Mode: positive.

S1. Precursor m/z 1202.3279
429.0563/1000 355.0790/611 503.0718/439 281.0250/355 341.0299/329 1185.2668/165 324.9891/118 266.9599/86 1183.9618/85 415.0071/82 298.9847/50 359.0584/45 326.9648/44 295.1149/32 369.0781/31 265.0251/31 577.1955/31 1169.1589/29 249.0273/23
Likely siloxane background ion. This scan alone may not settle the call. Retention 1543 s.

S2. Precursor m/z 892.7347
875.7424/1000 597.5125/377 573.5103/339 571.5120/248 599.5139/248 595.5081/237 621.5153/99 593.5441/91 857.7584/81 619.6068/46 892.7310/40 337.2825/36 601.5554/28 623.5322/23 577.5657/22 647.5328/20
Ion formula probably C57H98NO6+. This scan alone may not settle the call. Retention 1559 s.

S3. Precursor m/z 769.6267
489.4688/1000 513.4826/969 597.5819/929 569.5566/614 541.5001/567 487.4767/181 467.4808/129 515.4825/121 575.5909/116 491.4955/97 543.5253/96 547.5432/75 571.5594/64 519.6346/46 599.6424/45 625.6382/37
Composition C47H86NaO6+; not identified further. This scan alone may not settle the call. Retention 1554 s.

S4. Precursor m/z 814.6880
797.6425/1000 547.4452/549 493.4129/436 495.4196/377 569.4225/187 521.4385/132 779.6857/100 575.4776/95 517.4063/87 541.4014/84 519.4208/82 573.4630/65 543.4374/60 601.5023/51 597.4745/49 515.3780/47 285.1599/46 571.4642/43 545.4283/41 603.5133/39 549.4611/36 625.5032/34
Ion formula probably C51H92NO6+. Much of the strong signal is not assigned to this ion. Retention 1550 s.

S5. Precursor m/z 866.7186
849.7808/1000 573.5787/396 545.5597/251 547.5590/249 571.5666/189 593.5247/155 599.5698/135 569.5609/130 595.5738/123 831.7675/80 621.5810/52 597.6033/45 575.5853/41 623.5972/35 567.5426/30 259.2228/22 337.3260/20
Ion formula probably C55H96NO6+. Much of the strong signal is not assigned to this ion. Retention 1555 s.

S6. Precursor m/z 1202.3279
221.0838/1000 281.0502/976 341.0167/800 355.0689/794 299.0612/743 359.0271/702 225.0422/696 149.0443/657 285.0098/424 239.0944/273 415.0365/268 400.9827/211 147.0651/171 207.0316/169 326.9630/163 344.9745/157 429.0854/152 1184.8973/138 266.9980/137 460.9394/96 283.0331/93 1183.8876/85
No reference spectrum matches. No confident formula. By mass alone: 149.0443 C5H9O5+, 147.0651 C6H11O4+. Retention 1543 s.

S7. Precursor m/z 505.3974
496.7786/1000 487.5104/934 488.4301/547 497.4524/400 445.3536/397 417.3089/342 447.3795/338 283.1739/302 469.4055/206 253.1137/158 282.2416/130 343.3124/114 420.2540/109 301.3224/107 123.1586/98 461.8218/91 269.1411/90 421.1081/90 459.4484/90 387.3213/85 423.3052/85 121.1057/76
Ion formula probably C30H53N2O4+. This scan alone may not settle the call. Retention 1539 s.

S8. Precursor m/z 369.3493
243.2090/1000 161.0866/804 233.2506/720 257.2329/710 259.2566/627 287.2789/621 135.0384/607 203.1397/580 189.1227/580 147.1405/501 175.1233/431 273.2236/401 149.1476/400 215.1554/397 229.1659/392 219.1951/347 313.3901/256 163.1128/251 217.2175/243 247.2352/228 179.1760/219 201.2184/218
Ion formula probably C27H45+. Much of the strong signal is not assigned to this ion. Retention 1540 s.

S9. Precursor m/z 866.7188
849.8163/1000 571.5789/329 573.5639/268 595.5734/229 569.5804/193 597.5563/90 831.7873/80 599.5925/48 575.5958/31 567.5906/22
Ion formula probably C55H96NO6+. Much of the strong signal is not assigned to this ion. Retention 1546 s.

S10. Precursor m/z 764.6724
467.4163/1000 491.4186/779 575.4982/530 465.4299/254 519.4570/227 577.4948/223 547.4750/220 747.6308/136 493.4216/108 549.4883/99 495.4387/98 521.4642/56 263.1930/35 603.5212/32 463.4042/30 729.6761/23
Composition C47H90NO6+; not identified further. Retention 1559 s.

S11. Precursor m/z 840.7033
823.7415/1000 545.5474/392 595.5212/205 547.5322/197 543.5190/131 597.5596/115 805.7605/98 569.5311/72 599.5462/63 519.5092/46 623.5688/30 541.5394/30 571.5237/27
Ion formula probably C53H94NO6+. Retention 1542 s.

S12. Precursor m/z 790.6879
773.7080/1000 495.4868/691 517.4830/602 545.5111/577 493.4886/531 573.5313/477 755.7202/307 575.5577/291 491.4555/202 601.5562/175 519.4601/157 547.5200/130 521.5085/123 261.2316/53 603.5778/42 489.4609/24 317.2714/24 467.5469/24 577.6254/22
Ion formula probably C49H92NO6+. This scan alone may not settle the call. Retention 1562 s.

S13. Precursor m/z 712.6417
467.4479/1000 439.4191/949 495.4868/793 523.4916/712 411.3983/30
Composition C43H86NO6+; not identified further. This scan alone may not settle the call. Retention 1545 s.

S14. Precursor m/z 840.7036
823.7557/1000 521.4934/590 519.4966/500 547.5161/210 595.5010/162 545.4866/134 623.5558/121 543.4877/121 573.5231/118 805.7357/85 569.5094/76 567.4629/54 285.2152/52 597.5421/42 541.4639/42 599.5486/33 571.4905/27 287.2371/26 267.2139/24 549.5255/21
Ion formula probably C53H94NO6+. Retention 1552 s.

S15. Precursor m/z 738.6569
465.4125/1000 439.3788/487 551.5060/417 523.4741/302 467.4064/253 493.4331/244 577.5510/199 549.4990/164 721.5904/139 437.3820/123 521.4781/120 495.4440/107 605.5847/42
Composition C45H88NO6+; not identified further. Retention 1557 s.

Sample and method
Organism: Homo sapiens
Mass spectrometer: LTQ Velos ETD
Sample: clinical group: undiagnosed disease network participant (proband or relative); material: blood plasma; method: LC-MS/MS lipidomics positive mode
Project: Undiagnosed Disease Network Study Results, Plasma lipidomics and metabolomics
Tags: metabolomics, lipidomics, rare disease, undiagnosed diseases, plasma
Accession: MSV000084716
